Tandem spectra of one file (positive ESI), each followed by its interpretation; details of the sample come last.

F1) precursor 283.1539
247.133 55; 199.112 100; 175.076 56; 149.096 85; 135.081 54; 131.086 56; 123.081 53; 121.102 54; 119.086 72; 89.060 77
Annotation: Precursor loses 2 H2O to 247.133, C6H10O5 to 121.102. Low-mass fragments fit 131.086 C10H11+, 121.102 C9H13+, 119.086 C9H11+, 89.060 C4H9O2+. No confident formula. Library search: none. It comes off at 11.0 min.

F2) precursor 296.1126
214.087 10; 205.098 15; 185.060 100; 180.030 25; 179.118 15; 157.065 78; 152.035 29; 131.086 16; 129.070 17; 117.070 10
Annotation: C14H18NO6+; most likely C14H17NO6 as [M+H]+. No structure assigned. Class: Carboxylic acids and derivatives. This scan alone may not settle the call. It comes off at 11.0 min.
Annotated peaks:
m/z 214.087 C13H12NO2+ loss of CH6O4
m/z 185.060 C12H9O2+ loss of C2H9NO4
m/z 180.030 C8H6NO4+ loss of C6H12O2
m/z 157.065 C11H9O+ loss of C3H9NO5
m/z 152.035 C7H6NO3+ loss of C7H12O3
m/z 131.086 C10H11+ loss of C4H7NO6
m/z 129.070 C10H9+ loss of C4H9NO6
m/z 117.070 C9H9+ loss of C5H9NO6

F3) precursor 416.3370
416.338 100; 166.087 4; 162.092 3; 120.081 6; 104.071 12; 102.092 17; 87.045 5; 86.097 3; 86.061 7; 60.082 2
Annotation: Candidate ion formulas, none certain: C23H46NO5+ (89% of fragment height). Assuming C23H46NO5+: fragment formulas: 166.087 C9H12NO2+, 162.092 C10H12NO+, 120.081 C8H10N+, 104.071 C4H10NO2+, 102.092 C5H12NO+, 87.045 C4H7O2+, 86.097 C5H12N+, 86.061 C4H8NO+, 60.082 C3H10N+. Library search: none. It comes off at 11.0 min.

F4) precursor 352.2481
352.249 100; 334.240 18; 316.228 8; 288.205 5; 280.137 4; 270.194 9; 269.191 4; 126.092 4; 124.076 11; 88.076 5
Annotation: C20H34NO4+; most likely C20H33NO4 as [M+H]+. No structure assigned. It comes off at 11.0 min.
Annotated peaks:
m/z 352.249 C20H34NO4+ precursor
m/z 334.240 C20H32NO3+ loss of H2O
m/z 316.228 C20H30NO2+ loss of 2 H2O
m/z 269.191 C19H25O+ loss of CH9NO3
m/z 126.092 C7H12NO+
m/z 124.076 C7H10NO+
m/z 88.076 C4H10NO+

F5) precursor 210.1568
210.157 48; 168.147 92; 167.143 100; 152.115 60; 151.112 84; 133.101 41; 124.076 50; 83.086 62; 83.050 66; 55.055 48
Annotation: Precursor loses C2H2O to 168.147. Low-mass fragments fit 83.086 C6H11+, 55.055 C4H7+. No confident formula. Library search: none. It comes off at 11.0 min.

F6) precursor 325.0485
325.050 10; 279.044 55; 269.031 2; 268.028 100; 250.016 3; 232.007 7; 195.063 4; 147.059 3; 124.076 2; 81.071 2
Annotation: Precursor loses CH2O2 to 279.044. Candidate ion formulas, none certain: C13H13N2O6S+ (84% of fragment height). The first would be C13H12N2O6S as [M+H]+. Assuming C13H13N2O6S+: fragment formulas: 279.044 C12H11N2O4S+, 268.028 C11H10NO5S+, 232.007 C11H6NO3S+. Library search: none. It comes off at 11.0 min.

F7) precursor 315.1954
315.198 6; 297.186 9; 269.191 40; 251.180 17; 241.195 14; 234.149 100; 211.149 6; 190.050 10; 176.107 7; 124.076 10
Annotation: Composition C20H27O3+; not identified further. This ion alone may not settle the call. Much of the strong signal is not assigned to this ion. It comes off at 11.0 min.

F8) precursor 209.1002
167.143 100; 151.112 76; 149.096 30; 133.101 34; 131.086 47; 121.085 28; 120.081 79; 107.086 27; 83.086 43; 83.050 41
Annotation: Tentative composition C11H14NO3+. What was isolated is the M+1 isotope of that ion. It comes off at 11.1 min.

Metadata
Source given for the study: C57BL/6
Instrument: Q-Exactive
Study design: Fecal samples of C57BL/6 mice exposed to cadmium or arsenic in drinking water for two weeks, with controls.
Method: nanoLC Q-Exactive positive DDA
Study: Fecal samples of mice exposed to heavy metals
Repository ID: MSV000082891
